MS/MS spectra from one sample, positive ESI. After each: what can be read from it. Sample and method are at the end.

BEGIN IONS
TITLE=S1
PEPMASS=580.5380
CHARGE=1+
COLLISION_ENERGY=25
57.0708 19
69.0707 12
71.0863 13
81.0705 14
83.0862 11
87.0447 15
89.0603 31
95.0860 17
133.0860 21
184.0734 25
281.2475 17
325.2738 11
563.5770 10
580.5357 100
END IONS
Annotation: Small ions: 95.0860 C7H11+, 89.0603 C4H9O2+, 87.0447 C4H7O2+, 83.0862 C6H11+, 81.0705 C6H9+, 71.0863 C5H11+, 69.0707 C5H9+. Formula: undetermined. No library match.

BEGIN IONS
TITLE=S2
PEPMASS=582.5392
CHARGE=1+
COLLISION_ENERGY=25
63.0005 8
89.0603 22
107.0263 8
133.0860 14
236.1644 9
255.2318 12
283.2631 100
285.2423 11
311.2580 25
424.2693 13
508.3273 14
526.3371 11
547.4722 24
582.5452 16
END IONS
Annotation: Small ions: 89.0603 C4H9O2+. Formula: undetermined. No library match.

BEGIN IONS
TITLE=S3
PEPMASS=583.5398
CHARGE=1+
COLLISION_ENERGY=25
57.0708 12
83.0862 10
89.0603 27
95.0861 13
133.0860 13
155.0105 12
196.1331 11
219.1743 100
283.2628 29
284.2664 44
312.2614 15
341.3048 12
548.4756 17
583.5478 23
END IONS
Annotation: Small ions: 95.0861 C7H11+, 89.0603 C4H9O2+, 83.0862 C6H11+. Formula: undetermined. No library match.

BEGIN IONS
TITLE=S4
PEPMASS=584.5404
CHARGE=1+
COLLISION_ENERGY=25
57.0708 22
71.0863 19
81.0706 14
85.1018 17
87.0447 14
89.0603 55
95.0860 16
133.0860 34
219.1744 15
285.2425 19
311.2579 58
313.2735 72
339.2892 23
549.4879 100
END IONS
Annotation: Small ions: 95.0860 C7H11+, 89.0603 C4H9O2+, 87.0447 C4H7O2+, 85.1018 C6H13+, 81.0706 C6H9+, 71.0863 C5H11+. Formula: undetermined. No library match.

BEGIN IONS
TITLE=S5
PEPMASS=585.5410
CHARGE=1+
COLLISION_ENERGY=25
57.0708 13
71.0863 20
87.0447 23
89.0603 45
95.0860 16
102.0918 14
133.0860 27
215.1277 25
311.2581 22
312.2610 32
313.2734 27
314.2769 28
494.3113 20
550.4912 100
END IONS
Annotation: Small ions: 102.0918 C5H12NO+, 95.0860 C7H11+, 89.0603 C4H9O2+, 87.0447 C4H7O2+, 71.0863 C5H11+, 57.0708 C4H9+. Formula: undetermined. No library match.

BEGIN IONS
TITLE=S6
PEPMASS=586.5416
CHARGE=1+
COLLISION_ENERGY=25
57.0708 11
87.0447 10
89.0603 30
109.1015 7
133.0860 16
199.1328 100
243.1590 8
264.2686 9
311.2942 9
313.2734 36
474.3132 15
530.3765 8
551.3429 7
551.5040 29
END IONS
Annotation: Fragment formulas: 109.1015 C8H13+, 87.0447 C4H7O2+, 57.0708 C4H9+. The ion is C35H72NO5+.

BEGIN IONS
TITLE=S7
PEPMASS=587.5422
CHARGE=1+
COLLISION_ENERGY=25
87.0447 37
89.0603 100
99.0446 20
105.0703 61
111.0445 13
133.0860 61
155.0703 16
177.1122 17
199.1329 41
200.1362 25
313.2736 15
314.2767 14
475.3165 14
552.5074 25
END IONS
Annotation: Losses from the precursor: H2O + NH3 to 552.5074. Small ions: 111.0445 C6H7O2+, 105.0703 C8H9+, 99.0446 C5H7O2+, 89.0603 C4H9O2+, 87.0447 C4H7O2+. Formula: undetermined. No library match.

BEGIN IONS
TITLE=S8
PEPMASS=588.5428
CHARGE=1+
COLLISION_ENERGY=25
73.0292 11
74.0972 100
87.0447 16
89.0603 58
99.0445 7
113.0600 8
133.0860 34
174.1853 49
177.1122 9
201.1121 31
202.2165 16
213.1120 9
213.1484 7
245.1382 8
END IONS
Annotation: Small ions: 113.0600 C6H9O2+, 99.0445 C5H7O2+, 89.0603 C4H9O2+, 87.0447 C4H7O2+, 74.0972 C4H12N+, 73.0292 C3H5O2+. Formula: undetermined. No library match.

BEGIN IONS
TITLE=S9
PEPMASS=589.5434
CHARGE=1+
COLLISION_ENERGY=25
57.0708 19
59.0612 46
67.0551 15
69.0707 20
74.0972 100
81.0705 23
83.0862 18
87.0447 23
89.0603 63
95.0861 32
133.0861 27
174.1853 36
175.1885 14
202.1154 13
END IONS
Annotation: Small ions: 95.0861 C7H11+, 89.0603 C4H9O2+, 87.0447 C4H7O2+, 83.0862 C6H11+, 81.0705 C6H9+, 74.0972 C4H12N+, 69.0707 C5H9+, 59.0612 C2H7N2+. Formula: undetermined. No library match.

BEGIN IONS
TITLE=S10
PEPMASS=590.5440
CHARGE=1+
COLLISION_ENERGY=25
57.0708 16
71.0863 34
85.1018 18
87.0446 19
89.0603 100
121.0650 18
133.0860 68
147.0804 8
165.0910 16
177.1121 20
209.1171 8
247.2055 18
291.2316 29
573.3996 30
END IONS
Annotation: Small ions: 89.0603 C4H9O2+, 87.0446 C4H7O2+, 85.1018 C6H13+, 71.0863 C5H11+. Formula: undetermined. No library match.

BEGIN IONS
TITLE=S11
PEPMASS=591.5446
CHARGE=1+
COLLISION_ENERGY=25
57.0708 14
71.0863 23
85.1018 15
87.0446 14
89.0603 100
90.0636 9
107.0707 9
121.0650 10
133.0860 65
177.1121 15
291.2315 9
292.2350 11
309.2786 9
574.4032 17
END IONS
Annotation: Small ions: 107.0707 C4H11O3+, 89.0603 C4H9O2+, 87.0446 C4H7O2+, 85.1018 C6H13+, 71.0863 C5H11+. Formula: undetermined. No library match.

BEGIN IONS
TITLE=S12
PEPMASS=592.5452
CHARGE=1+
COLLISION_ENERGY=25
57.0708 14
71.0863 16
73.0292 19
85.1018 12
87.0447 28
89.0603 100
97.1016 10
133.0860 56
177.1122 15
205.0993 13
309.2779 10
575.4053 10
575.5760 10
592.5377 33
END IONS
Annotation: Small ions: 97.1016 C7H13+, 89.0603 C4H9O2+, 87.0447 C4H7O2+, 85.1018 C6H13+, 73.0292 C3H5O2+, 71.0863 C5H11+. Formula: undetermined. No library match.

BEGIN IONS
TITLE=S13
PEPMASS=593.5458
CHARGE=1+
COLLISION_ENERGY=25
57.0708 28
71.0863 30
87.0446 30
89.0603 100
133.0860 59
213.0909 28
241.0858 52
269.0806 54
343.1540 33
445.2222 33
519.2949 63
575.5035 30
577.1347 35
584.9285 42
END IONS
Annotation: Small ions: 89.0603 C4H9O2+, 87.0446 C4H7O2+, 71.0863 C5H11+. Formula: undetermined. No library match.

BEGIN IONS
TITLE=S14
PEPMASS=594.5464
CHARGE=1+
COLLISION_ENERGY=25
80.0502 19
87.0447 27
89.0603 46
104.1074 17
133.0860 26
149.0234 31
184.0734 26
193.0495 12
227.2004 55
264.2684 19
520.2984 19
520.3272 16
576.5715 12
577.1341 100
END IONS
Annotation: Best ion formula, uncertain: C37H72NO4+. This ion alone may not settle the call.

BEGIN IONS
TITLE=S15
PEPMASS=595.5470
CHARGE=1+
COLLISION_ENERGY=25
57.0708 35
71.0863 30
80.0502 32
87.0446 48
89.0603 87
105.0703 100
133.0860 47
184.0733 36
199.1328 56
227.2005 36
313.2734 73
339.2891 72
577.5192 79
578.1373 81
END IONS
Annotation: Small ions: 105.0703 C8H9+, 89.0603 C4H9O2+, 87.0446 C4H7O2+, 80.0502 C5H6N+, 71.0863 C5H11+. Formula: undetermined. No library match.

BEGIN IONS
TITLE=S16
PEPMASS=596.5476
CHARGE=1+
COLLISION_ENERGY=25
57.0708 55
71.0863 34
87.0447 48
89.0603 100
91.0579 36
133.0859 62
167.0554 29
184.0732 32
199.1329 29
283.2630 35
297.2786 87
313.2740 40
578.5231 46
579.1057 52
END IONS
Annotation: Small ions: 89.0603 C4H9O2+, 87.0447 C4H7O2+, 71.0863 C5H11+. Formula: undetermined. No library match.

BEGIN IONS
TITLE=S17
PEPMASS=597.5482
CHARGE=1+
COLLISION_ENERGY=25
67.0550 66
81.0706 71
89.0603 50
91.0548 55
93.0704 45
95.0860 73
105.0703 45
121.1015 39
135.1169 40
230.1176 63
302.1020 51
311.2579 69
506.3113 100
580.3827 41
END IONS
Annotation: Small ions: 105.0703 C8H9+, 95.0860 C7H11+, 93.0704 C7H9+, 91.0548 C7H7+, 89.0603 C4H9O2+, 81.0706 C6H9+, 67.0550 C5H7+. Formula: undetermined. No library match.

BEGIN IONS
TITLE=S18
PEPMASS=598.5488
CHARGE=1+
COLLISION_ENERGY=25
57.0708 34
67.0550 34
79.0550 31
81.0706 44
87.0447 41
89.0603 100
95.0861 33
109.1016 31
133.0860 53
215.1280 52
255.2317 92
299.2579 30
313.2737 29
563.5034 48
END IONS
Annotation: Small ions: 109.1016 C8H13+, 95.0861 C7H11+, 89.0603 C4H9O2+, 87.0447 C4H7O2+, 81.0706 C6H9+, 79.0550 C6H7+, 67.0550 C5H7+. Formula: undetermined. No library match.

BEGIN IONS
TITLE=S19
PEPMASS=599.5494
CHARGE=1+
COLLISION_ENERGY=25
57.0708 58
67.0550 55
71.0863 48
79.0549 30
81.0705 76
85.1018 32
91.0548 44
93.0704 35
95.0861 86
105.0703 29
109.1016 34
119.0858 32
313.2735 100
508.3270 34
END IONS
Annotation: Small ions: 109.1016 C8H13+, 95.0861 C7H11+, 93.0704 C7H9+, 91.0548 C7H7+, 85.1018 C6H13+, 81.0705 C6H9+, 71.0863 C5H11+, 67.0550 C5H7+. Formula: undetermined. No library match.

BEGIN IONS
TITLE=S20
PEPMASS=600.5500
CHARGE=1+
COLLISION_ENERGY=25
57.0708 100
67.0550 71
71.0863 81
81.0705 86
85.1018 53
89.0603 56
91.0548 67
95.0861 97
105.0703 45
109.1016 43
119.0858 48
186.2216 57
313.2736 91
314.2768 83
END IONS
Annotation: Small ions: 105.0703 C8H9+, 95.0861 C7H11+, 91.0548 C7H7+, 89.0603 C4H9O2+, 85.1018 C6H13+, 81.0705 C6H9+, 71.0863 C5H11+, 67.0550 C5H7+. Formula: undetermined. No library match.

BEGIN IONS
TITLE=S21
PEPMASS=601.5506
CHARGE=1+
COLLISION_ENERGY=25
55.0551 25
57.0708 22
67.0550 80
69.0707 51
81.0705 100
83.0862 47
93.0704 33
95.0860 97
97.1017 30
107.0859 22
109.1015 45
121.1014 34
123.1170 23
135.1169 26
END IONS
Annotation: Small ions: 109.1015 C8H13+, 97.1017 C7H13+, 95.0860 C7H11+, 93.0704 C7H9+, 83.0862 C6H11+, 81.0705 C6H9+, 69.0707 C5H9+, 67.0550 C5H7+. Formula: undetermined. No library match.

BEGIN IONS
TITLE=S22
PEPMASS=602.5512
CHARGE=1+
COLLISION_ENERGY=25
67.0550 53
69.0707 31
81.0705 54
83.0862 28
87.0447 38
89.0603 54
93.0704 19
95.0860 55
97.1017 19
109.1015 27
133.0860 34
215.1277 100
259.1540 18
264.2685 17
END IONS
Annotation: Small ions: 109.1015 C8H13+, 95.0860 C7H11+, 89.0603 C4H9O2+, 87.0447 C4H7O2+, 83.0862 C6H11+, 81.0705 C6H9+, 69.0707 C5H9+, 67.0550 C5H7+. Formula: undetermined. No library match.

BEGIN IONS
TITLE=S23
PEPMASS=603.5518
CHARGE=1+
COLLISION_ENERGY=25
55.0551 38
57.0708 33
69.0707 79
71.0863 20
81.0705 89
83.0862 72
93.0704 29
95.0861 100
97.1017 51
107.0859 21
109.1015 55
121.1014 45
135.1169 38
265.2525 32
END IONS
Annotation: Tentative formulas, best first: C43H71O+ (score 0.66, explains 65%). Top candidate: [M+H]+ of C43H70O. Under C43H71O+: peaks explained: 95.0861 C7H11+, 83.0862 C6H11+, 81.0705 C6H9+, 69.0707 C5H9+. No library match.

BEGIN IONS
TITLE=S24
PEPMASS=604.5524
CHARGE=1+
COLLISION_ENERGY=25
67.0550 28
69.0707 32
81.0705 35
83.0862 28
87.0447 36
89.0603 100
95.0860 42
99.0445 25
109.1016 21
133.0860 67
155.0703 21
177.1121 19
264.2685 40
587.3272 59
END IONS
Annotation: Best ion formula, uncertain: C35H74NO6+. This ion alone may not settle the call.

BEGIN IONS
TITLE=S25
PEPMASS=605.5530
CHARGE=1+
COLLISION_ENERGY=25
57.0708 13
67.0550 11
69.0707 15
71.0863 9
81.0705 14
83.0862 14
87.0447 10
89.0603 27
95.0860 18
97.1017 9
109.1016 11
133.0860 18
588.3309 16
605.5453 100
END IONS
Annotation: Small ions: 109.1016 C8H13+, 95.0860 C7H11+, 89.0603 C4H9O2+, 87.0447 C4H7O2+, 83.0862 C6H11+, 81.0705 C6H9+, 69.0707 C5H9+, 67.0550 C5H7+. Formula: undetermined. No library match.

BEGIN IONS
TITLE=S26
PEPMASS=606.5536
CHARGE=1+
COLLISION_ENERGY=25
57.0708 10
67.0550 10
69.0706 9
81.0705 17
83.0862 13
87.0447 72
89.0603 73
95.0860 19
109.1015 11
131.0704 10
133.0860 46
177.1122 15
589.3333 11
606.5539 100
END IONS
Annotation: Small ions: 109.1015 C8H13+, 95.0860 C7H11+, 89.0603 C4H9O2+, 87.0447 C4H7O2+, 83.0862 C6H11+, 81.0705 C6H9+, 69.0706 C5H9+, 67.0550 C5H7+. Formula: undetermined. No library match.

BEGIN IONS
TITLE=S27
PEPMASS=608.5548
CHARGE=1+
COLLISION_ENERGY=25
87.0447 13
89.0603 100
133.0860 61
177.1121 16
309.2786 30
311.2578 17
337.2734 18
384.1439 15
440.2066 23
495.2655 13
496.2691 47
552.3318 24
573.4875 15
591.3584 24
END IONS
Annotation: Small ions: 89.0603 C4H9O2+, 87.0447 C4H7O2+. Formula: undetermined. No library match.

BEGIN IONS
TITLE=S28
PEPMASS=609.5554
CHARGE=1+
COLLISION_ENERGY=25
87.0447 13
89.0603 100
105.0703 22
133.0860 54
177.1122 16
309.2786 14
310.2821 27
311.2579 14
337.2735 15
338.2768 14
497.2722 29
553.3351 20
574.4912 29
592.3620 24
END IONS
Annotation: Small ions: 105.0703 C8H9+, 89.0603 C4H9O2+, 87.0447 C4H7O2+. Formula: undetermined. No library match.

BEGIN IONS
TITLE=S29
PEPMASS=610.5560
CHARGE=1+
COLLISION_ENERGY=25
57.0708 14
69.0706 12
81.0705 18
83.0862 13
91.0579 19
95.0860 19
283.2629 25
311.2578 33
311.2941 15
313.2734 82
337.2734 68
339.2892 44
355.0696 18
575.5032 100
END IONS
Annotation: Small ions: 95.0860 C7H11+, 83.0862 C6H11+, 81.0705 C6H9+, 69.0706 C5H9+. Formula: undetermined. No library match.

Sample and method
Organism or sample type: Mus musculus
Instrument: Thermo Q Exactive Plus Orbitrap
Preparation in this study: Liver homogenized in water, extracted with CHCl3/MeOH with internal standards, phase separation with ammonium acetate; direct infusion ESI positive on Q Exactive Plus, LipidXplorer quantification.
Dose: 100 mg/kg body weight weekly
Treatment: 500 nm polystyrene microplastic
Time: 12 weeks
Material: liver
Run details: condition: 500 nm
Study: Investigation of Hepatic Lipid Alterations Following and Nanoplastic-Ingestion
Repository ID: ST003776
